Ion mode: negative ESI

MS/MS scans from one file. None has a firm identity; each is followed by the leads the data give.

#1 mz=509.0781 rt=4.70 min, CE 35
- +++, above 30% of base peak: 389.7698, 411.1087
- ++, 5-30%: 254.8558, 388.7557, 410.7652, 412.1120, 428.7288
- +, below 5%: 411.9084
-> Reads as inorganic or metal-containing ion.

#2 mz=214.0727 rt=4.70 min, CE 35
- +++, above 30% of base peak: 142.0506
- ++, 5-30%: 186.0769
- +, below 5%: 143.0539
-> Ion C9H12NO5-, likely [M-H]- of C9H13NO5; structure open.
Fragment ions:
- 142.0506 = C6H8NO3- (C3H4O2 lost)
- 186.0769 = C8H12NO4- (CO lost)

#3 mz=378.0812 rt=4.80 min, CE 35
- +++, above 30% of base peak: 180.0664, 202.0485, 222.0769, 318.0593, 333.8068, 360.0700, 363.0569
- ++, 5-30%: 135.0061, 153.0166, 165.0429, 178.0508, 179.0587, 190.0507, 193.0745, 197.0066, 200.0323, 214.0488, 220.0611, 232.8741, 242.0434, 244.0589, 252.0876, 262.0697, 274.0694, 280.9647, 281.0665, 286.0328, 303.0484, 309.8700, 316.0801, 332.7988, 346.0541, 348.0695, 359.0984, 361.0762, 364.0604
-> Best ion formula, uncertain: C21H16NO4S-.
Fragment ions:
- 165.0429 = C8H7NO3-•
- 178.0508 = C9H8NO3-
- 179.0587 = C9H9NO3-•
- 180.0664 = C9H10NO3-
- 190.0507 = C10H8NO3-
- 220.0611 = C11H10NO4-
- 262.0697 = C17H12NS-
- 274.0694 = C18H12NS-
- 303.0484 = C19H11O2S- (C2H5NO2 lost)
- 316.0801 = C20H14NOS- (CH2O3 lost)
- 318.0593 = C19H12NO2S- (C2H4O2 lost)
- 346.0541 = C20H12NO3S- (CH4O lost)
- 348.0695 = C20H14NO3S- (CH2O lost)
- 360.0700 = C21H14NO3S- (H2O lost)
- 363.0569 = C20H13NO4S-•

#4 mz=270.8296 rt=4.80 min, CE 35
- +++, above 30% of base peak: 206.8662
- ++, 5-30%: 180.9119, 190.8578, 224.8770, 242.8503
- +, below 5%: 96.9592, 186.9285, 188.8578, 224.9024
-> Reads as inorganic or metal-containing ion.

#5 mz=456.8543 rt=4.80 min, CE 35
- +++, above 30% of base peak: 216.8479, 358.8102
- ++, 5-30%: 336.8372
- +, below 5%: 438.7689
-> Reads as inorganic or metal-containing ion.

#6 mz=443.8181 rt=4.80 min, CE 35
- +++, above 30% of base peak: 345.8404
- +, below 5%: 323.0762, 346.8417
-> Reads as inorganic or metal-containing ion.

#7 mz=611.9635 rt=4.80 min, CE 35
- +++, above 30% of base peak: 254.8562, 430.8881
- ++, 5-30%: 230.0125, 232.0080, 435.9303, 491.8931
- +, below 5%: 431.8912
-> Reads as inorganic or metal-containing ion.

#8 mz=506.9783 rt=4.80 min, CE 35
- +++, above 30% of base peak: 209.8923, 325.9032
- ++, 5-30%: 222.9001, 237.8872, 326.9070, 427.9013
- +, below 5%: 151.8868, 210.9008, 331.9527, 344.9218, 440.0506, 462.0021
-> Reads as inorganic or metal-containing ion.

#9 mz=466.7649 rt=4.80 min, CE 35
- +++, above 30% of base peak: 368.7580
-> Reads as inorganic or metal-containing ion. A better scan would help confirm this.

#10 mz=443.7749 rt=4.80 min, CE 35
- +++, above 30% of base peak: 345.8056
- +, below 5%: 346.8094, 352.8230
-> Reads as inorganic or metal-containing ion.

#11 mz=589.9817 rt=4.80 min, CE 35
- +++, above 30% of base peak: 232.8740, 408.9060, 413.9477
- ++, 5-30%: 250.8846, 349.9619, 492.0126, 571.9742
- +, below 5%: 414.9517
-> Reads as inorganic or metal-containing ion.

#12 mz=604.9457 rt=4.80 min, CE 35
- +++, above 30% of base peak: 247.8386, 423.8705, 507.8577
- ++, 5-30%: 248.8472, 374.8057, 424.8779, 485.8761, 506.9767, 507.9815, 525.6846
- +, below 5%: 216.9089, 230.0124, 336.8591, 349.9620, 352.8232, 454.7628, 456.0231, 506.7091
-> Reads as inorganic or metal-containing ion.

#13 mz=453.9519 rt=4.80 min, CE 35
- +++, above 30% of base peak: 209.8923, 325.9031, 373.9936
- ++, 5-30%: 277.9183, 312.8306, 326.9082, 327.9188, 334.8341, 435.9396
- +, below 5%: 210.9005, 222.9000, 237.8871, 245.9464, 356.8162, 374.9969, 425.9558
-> Reads as inorganic or metal-containing ion.

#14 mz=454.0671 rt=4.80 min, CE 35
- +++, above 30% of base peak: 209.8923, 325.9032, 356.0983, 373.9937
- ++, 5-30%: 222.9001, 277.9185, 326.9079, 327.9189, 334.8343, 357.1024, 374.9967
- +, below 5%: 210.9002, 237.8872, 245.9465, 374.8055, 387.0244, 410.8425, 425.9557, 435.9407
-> Reads as inorganic or metal-containing ion.

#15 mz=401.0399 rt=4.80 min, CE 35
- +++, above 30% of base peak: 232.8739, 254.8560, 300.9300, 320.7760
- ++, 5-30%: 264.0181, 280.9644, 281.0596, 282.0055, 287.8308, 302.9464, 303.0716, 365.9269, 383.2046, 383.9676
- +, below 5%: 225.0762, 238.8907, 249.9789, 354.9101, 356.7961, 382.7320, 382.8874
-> Reads as inorganic or metal-containing ion.

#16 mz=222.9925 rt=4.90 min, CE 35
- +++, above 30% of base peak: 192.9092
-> Reads as inorganic or metal-containing ion.
